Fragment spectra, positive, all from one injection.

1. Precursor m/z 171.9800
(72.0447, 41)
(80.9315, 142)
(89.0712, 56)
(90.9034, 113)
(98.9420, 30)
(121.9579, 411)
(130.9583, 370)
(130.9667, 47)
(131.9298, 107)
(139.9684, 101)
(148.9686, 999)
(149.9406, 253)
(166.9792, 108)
Likely inorganic or metal-containing ion. (p = 0.80). Retention 408 s.

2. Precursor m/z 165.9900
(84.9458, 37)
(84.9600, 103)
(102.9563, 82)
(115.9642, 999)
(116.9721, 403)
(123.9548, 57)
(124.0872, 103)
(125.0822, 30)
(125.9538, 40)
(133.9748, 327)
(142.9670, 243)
Likely inorganic or metal-containing ion. (p = 0.80). Retention 409 s.

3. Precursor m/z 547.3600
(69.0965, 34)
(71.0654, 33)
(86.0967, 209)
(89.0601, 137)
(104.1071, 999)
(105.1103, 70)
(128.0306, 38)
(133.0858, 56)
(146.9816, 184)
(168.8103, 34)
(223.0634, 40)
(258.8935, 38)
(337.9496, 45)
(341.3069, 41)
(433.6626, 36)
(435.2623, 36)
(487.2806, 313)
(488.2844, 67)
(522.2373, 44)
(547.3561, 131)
Likely the lipid LPC 18:0 (C26H54NO7P, [M+Na]+). The selected precursor is its M+1 isotope peak. (p = 0.76). Retention 411 s.

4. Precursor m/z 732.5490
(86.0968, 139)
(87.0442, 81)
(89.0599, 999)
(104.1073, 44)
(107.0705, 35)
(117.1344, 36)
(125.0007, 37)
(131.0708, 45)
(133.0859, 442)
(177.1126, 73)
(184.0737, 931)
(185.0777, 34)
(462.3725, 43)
By mass alone: 89.0599 C4H9O2+, 87.0442 C4H7O2+, 86.0968 C5H12N+. Retention 413 s.

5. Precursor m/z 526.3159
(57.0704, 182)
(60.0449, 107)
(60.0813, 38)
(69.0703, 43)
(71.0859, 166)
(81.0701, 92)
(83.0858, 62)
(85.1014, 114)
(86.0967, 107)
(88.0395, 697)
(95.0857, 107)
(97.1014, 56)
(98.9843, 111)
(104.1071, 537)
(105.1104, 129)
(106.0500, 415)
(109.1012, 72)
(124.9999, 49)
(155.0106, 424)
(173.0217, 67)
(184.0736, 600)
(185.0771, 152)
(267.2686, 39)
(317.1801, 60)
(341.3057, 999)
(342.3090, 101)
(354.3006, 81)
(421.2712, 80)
A weak lead: LPS 18:0, C24H48NO9P, [M+H]+. (p = 0.92). Retention 414 s.
Peaks:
421.2712 = C21H42O6P+
354.3006 = C21H40NO3+
341.3057 = C21H41O3+
184.0736 = C5H15NO4P+
173.0217 = C3H10O6P+
155.0106 = C3H8O5P+
124.9999 = C2H6O4P+
109.1012 = C8H13+
106.0500 = C3H8NO3+
104.1071 = C5H14NO+
98.9843 = H4O4P+
97.1014 = C7H13+
95.0857 = C7H11+
88.0395 = C3H6NO2+
86.0967 = C5H12N+
85.1014 = C6H13+
83.0858 = C6H11+
81.0701 = C6H9+
71.0859 = C5H11+
69.0703 = C5H9+
60.0449 = C2H6NO+
57.0704 = C4H9+

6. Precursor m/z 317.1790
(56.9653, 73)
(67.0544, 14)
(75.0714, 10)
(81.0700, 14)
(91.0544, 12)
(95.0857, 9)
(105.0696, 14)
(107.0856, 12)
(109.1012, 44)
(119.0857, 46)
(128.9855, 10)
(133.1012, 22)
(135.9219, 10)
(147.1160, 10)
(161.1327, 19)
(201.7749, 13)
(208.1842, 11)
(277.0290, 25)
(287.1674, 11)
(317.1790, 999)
Best ion formula, uncertain: C17H25N4S+. A better scan would help confirm this. (p = 0.69). Retention 417 s.
Peaks:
317.1790 = C17H25N4S+ precursor
161.1327 = C12H17+
133.1012 = C10H13+
119.0857 = C9H11+
109.1012 = C8H13+
107.0856 = C8H11+
105.0696 = C8H9+
95.0857 = C7H11+
91.0544 = C7H7+
81.0700 = C6H9+
67.0544 = C5H7+

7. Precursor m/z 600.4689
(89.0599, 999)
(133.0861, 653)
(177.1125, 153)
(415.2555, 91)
Likely Polidocanol, CCCCCCCCCCCCOCCOCCOCCOCCOCCOCCOCCOCCOCCO or a close isomer (C30H62O10, [M+NH4]+). (p = 0.87). Retention 417 s.
Candidates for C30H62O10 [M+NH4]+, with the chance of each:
Polidocanol, CCCCCCCCCCCCOCCOCCOCCOCCOCCOCCOCCOCCOCCO 87%
none of these 13%
Peaks:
415.2555 = C18H39O10+
177.1125 = C8H17O4+
133.0861 = C6H13O3+
89.0599 = C4H9O2+

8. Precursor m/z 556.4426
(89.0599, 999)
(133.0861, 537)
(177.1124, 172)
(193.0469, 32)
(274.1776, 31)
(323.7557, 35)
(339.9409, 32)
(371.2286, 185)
Likely Octaethylene glycol monododecyl ether, CCCCCCCCCCCCOCCOCCOCCOCCOCCOCCOCCOCCO or a close isomer (C28H58O9, [M+NH4]+). Class: Organooxygen compounds. (p = 0.74). Retention 419 s.
Candidates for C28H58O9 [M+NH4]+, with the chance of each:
Octaethylene glycol monododecyl ether, CCCCCCCCCCCCOCCOCCOCCOCCOCCOCCOCCOCCO 74%
none of these 26%
Peaks:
371.2286 = C16H35O9+
177.1124 = C8H17O4+
133.0861 = C6H13O3+
89.0599 = C4H9O2+

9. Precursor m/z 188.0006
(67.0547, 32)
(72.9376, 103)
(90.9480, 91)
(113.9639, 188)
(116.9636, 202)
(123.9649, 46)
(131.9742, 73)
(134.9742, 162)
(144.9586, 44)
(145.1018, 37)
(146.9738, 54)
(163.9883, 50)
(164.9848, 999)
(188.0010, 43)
Likely inorganic or metal-containing ion. (p = 0.80). Retention 420 s.

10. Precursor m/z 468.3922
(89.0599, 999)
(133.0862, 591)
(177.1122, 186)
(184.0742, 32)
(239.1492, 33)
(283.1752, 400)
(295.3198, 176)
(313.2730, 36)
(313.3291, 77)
Likely formula C24H50O7 ([M+NH4]+, ion C24H54NO7+). (p = 0.90). Retention 421 s.
Candidates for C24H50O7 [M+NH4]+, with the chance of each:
Hexaethylene glycol monododecyl ether, CCCCCCCCCCCCOCCOCCOCCOCCOCCOCCO 15%
CCCCCCCCCCC(C)OCCOCCOCCOCCOCCOCCO (in silico) 5%
CCCCCCCC(CCCC)OCCOCCOCCOCCOCCOCCO 4%
none of these 76%
Peaks:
283.1752 = C12H27O7+

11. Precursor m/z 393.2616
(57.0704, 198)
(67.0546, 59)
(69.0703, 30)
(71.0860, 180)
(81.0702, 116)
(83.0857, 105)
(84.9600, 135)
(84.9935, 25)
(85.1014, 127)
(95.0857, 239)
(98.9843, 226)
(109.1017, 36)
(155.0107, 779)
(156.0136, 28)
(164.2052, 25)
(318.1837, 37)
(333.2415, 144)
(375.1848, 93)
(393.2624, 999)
Tentative formulas, best first: C21H38NaO5+ 0.13. Neutral losses: C2H4O2 to 333.2415. By mass alone: 95.0857 C7H11+, 85.1014 C6H13+, 83.0857 C6H11+, 81.0702 C6H9+, 71.0860 C5H11+, 67.0546 C5H7+, 57.0704 C4H9+. Retention 421 s.

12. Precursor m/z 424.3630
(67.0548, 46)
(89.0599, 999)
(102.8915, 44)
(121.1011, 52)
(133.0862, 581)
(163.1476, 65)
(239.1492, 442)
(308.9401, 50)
[M+NH4]+ of C22H46O6; a weak lead is Laureth-5, CCCCCCCCCCCCOCCOCCOCCOCCOCCO or something close to it. Class: Organooxygen compounds. (p = 0.69). Retention 422 s.
Candidates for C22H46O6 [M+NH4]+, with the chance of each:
Laureth-5, CCCCCCCCCCCCOCCOCCOCCOCCOCCO 69%
CCCCCCCCCCC(C)OCCOCCOCCOCCOCCO 6%
none of these 25%
Peaks:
239.1492 = C10H23O6+
163.1476 = C12H19+
121.1011 = C9H13+
67.0548 = C5H7+

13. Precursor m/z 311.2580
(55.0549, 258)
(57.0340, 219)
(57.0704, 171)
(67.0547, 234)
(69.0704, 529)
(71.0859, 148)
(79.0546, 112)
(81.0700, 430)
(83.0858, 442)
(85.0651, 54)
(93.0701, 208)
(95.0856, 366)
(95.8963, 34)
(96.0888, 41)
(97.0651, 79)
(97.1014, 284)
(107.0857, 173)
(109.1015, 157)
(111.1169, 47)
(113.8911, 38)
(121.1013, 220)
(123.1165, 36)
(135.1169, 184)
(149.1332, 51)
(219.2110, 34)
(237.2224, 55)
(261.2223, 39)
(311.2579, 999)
Likely formula C19H36O4 ([M+H-H2O]+, ion C19H35O3+). (p = 0.89). Retention 425 s.
Peaks:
311.2579 = C19H35O3+ precursor
261.2223 = C18H29O+ loss of CH6O2
237.2224 = C16H29O+ loss of C3H6O2
219.2110 = C16H27+ loss of C3H8O3
149.1332 = C11H17+
135.1169 = C10H15+
123.1165 = C9H15+
121.1013 = C9H13+
111.1169 = C8H15+
109.1015 = C8H13+
107.0857 = C8H11+
97.1014 = C7H13+
97.0651 = C6H9O+
95.0856 = C7H11+
93.0701 = C7H9+
85.0651 = C5H9O+
83.0858 = C6H11+
81.0700 = C6H9+
79.0546 = C6H7+
71.0859 = C5H11+
69.0704 = C5H9+
67.0547 = C5H7+
57.0704 = C4H9+
57.0340 = C3H5O+
55.0549 = C4H7+

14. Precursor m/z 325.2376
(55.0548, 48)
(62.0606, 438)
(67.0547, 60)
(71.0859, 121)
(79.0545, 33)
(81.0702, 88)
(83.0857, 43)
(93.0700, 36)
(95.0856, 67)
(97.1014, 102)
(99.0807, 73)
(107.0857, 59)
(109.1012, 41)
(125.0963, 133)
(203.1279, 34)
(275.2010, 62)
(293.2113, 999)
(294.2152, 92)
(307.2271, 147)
A weak lead: FA 18:3;O2 methyl ester, C19H32O4, [M+H]+. (p = 0.65). Retention 425 s.
Peaks:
307.2271 = C19H31O3+ loss of H2O
293.2113 = C18H29O3+ loss of CH4O
275.2010 = C18H27O2+ loss of CH6O2
125.0963 = C8H13O+
109.1012 = C8H13+
107.0857 = C8H11+
99.0807 = C6H11O+
97.1014 = C7H13+
95.0856 = C7H11+
83.0857 = C6H11+
81.0702 = C6H9+
71.0859 = C5H11+
67.0547 = C5H7+
55.0548 = C4H7+

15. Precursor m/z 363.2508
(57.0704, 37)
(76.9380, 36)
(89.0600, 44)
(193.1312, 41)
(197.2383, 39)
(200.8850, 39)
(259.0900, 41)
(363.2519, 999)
Best ion formula, uncertain: C20H36NaO4+. Retention 425 s.

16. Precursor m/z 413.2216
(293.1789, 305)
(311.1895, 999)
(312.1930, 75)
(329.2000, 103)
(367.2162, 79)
Tentative formulas, best first: C19H33N4O4S+ 0.32. Retention 426 s.

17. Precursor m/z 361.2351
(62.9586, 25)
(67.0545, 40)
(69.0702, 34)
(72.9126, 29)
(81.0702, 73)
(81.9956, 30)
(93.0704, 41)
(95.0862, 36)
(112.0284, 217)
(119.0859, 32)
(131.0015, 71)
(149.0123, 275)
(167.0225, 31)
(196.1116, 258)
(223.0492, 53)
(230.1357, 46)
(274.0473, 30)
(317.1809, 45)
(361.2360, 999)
Best ion formula, uncertain: C20H34NaO4+. A better scan would help confirm this. Retention 427 s.

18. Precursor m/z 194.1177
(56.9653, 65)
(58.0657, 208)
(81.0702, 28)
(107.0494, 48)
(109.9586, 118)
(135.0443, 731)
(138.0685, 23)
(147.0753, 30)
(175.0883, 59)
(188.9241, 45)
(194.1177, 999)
Tentatively (4-carboxyphenyl)methyl-trimethylazanium, C[N+](C)(C)Cc1ccc(C(=O)O)cc1 (C11H16NO2, [M]+). (p = 0.54). Retention 427 s.
Candidates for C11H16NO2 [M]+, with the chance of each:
(4-carboxyphenyl)methyl-trimethylazanium, C[N+](C)(C)Cc1ccc(C(=O)O)cc1 54%
(3-carboxyphenyl)methyl-trimethylazanium, C[N+](C)(C)Cc1cccc(C(=O)O)c1 6%
none of these 40%
Peaks:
194.1177 = C11H16NO2+ precursor
135.0443 = C8H7O2+ loss of C3H9N
107.0494 = C7H7O+ loss of C4H9NO
58.0657 = C3H8N+

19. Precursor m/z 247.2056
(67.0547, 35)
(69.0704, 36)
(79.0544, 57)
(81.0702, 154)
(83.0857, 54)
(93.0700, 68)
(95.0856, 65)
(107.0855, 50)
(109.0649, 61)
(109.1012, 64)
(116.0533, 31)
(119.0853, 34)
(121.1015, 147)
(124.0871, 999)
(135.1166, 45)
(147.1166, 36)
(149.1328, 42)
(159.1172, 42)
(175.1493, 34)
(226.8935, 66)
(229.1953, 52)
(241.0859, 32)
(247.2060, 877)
Ion formula C17H27O+; adduct and structure open. Retention 428 s.

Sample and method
Organism or sample type: Mus musculus
Instrument: Q Exactive
Method: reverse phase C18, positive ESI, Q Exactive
Extract: methanol-water (1:1)
Material: stomach
Dataset: ABX 3D Mouse Plates 1-16
Keywords: 3DMouse
